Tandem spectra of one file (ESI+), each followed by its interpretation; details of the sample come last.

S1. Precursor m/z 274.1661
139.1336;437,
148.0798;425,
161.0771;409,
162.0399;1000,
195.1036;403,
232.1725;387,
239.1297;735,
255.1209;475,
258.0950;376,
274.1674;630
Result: Neutral losses: H2O + NH3 to 239.1297. Tentative composition C13H24NO5+. Eluted at 109 s.

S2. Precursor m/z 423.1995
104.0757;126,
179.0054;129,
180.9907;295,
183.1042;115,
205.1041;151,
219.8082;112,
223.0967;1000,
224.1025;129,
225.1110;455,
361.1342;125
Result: Not annotated. Eluted at 108 s.

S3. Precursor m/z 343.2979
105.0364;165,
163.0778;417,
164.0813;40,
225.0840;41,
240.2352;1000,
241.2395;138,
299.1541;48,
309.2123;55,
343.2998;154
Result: Tentative composition C19H39N2O3+. This ion alone may not settle the call. Eluted at 282 s.

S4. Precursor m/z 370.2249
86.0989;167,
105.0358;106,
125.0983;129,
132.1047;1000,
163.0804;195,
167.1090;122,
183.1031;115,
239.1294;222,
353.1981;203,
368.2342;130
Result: Neutral losses: NH3 to 353.1981. Tentative composition C19H32NO6+. Eluted at 247 s.

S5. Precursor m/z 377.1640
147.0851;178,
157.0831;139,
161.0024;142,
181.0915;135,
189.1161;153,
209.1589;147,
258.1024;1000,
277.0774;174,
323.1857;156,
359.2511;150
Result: Unknown. Eluted at 249 s.

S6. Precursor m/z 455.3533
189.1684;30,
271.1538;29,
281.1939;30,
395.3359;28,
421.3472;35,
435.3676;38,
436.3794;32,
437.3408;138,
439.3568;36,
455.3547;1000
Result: Neutral losses: H2O to 437.3408, C2H4O2 to 395.3359. Peaks explained: 437.3408 C30H45O2+, 281.1939 C20H25O+. Tentative composition C30H47O3+. Eluted at 437 s.

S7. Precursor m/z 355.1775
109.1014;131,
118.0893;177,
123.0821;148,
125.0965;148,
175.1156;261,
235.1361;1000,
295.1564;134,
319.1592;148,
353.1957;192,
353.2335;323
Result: Neutral losses: 2 H2O to 319.1592, C2H4O2 to 295.1564, C6H12O6 to 175.1156. Eluted at 255 s.

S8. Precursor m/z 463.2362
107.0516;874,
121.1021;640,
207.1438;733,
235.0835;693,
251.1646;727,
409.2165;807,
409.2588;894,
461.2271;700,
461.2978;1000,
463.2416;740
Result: The ion is C25H35O8+. A better scan would help confirm this. Eluted at 220 s.

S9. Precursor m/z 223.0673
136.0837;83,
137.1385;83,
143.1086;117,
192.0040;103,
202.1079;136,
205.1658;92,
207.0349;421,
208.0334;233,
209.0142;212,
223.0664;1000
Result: Neutral losses: SO3 to 143.1086. Eluted at 264 s.

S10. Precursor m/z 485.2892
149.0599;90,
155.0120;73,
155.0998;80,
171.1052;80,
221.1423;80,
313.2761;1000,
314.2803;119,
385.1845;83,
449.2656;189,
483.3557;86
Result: Neutral losses: 2 H2O to 449.2656. Probably LPG 16:0, C22H45O9P, as [M+H]+. Eluted at 372 s.

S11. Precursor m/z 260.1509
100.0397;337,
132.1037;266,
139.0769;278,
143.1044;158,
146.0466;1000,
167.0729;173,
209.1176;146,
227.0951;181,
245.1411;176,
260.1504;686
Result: Tentative composition C12H22NO5+. Eluted at 121 s.

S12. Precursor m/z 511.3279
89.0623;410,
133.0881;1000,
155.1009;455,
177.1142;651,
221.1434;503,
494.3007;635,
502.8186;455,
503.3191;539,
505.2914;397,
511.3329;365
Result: Neutral losses: NH3 to 494.3007. Eluted at 209 s.

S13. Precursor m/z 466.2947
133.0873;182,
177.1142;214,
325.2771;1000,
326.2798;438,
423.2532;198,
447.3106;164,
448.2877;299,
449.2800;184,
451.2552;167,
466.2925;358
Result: Neutral losses: H2O to 448.2877, C2H8NO4P to 325.2771. Fragments: 448.2877 C22H43NO6P+, 325.2771 C20H37O3+, 177.1142 C8H17O4+. Tentative composition C22H45NO7P+. Eluted at 348 s.

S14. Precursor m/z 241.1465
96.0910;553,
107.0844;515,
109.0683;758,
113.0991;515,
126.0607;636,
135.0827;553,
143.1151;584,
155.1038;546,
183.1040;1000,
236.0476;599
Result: Tentative composition C13H21O4+. This spectrum alone may not be enough to confirm it. Some main peaks are unassigned, so the spectrum may be mixed. Eluted at 112 s.

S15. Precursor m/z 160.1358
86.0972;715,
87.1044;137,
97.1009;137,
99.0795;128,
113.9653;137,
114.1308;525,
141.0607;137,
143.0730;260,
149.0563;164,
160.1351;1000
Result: Neutral losses: CH2O2 to 114.1308. Tentative composition C8H18NO2+. Eluted at 124 s.

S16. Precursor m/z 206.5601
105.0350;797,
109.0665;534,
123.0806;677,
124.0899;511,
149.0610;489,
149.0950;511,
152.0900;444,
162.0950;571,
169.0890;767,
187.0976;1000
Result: No annotation. Eluted at 106 s.

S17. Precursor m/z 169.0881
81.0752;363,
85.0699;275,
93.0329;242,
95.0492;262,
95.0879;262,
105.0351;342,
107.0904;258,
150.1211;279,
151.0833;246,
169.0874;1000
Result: Neutral losses: C2H2O3 to 95.0879. Tentative composition C9H13O3+. May be an in-source fragment. Eluted at 207 s.

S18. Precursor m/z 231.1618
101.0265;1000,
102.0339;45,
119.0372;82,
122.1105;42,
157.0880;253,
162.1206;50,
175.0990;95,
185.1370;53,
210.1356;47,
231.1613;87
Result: The ion is C12H23O4+. A better scan would help confirm this. Some main peaks are unassigned, so the spectrum may be mixed. Eluted at 338 s.

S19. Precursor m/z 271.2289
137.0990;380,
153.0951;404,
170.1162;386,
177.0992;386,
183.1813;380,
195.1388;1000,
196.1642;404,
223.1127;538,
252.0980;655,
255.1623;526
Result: Tentative composition C16H31O3+. This ion alone may not settle the call. Some main peaks are unassigned, so the spectrum may be mixed. Eluted at 267 s.

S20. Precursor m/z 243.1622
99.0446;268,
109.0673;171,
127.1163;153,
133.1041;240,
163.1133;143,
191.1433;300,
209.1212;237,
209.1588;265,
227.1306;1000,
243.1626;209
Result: By mass alone: 109.0673 C7H9O+. Formula candidates: C13H23O4+, score 0.33. Eluted at 219 s.

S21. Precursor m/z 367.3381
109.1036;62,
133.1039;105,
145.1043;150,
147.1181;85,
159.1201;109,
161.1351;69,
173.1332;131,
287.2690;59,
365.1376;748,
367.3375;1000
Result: Tentative composition C27H43+. Eluted at 482 s.

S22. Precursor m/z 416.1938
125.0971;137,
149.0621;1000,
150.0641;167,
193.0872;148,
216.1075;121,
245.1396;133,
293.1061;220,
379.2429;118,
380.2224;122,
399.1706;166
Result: Neutral losses: NH3 to 399.1706. Eluted at 239 s.

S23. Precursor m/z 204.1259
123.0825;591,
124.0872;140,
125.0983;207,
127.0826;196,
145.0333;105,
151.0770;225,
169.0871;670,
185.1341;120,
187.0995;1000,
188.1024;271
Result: Neutral losses: NH3 to 187.0995. Tentative composition C9H18NO4+. Eluted at 127 s.

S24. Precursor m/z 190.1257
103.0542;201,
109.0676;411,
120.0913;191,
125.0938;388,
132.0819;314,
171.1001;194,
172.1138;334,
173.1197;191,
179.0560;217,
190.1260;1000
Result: Tentative composition C12H16NO+. A better scan would help confirm this. Eluted at 264 s.

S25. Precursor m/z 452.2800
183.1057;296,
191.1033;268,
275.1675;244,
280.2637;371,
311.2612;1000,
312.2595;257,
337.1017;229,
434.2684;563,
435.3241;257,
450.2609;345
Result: Neutral losses: H2O to 434.2684, C2H8NO4P to 311.2612. Tentative composition C21H43NO7P+. A better scan would help confirm this. Eluted at 334 s.

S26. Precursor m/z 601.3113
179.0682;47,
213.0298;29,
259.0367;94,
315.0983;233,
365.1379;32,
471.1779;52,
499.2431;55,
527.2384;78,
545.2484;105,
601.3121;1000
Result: Neutral losses: C4H8 to 545.2484. Assigned ions: 545.2484 C24H43NaO10P+, 527.2384 C24H41NaO9P+, 499.2431 C23H41NaO8P+, 471.1779 C20H33NaO9P+. C28H51NaO10P+; most likely C28H51O10P as [M+Na]+. No structure assigned. Eluted at 446 s.

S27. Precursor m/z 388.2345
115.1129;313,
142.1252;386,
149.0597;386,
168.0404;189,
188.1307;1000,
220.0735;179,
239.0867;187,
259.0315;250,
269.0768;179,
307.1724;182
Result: By mass alone: 142.1252 C8H16NO+. Eluted at 109 s.

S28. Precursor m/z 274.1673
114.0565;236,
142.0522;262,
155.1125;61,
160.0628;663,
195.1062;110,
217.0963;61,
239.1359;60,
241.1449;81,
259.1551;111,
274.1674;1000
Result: Fragments: 160.0628 C6H10NO4+, 142.0522 C6H8NO3+, 114.0565 C5H8NO2+. Tentative composition C13H24NO5+. Eluted at 145 s.

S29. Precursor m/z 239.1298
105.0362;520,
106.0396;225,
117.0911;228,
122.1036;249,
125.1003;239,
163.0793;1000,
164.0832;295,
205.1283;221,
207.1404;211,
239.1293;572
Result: Tentative composition C13H19O4+. Some main peaks are unassigned, so the spectrum may be mixed. Eluted at 445 s.

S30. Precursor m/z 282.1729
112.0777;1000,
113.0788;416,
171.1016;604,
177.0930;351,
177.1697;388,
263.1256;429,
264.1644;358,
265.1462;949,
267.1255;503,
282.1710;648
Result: Neutral losses: NH3 to 265.1462, H2O to 264.1644. Fragment formulas: 265.1462 C15H21O4+, 112.0777 C6H10NO+. Tentative composition C15H24NO4+. Eluted at 206 s.

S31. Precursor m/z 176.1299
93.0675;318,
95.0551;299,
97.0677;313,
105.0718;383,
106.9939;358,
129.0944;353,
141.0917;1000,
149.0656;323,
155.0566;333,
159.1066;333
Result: Neutral losses: H2O + NH3 to 141.0917. Tentative composition C8H18NO3+. Some main peaks are unassigned, so the spectrum may be mixed. Eluted at 99 s.

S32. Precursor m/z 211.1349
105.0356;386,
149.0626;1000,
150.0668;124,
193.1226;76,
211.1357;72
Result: The ion is C12H19O3+. A better scan would help confirm this. Eluted at 277 s.

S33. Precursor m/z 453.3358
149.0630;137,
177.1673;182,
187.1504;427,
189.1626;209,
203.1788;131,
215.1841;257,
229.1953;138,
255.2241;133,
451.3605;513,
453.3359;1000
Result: Tentative composition C28H46NaO3+. This ion alone may not settle the call. Eluted at 482 s.

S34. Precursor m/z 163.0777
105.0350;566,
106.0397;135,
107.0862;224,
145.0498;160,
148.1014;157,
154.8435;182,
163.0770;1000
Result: The ion is C10H11O2+. A better scan would help confirm this. Eluted at 436 s.
Candidates for C10H10O2 [M+H]+, with the chance of each: Benzoylacetone, CC(=O)CC(=O)c1ccccc1, p=33%; Allyl benzoate, C=CCOC(=O)c1ccccc1, p=14%; none of these, p=53%

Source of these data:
Organism or sample type: Homo sapiens
Acquired on: maXis
Preparation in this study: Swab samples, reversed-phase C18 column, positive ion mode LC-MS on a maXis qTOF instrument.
This injection: method: C18 column, positive mode, maXis; material: swab, mouth
Data set: Surferbiome Morocco
Keywords: surferbiome, americangut
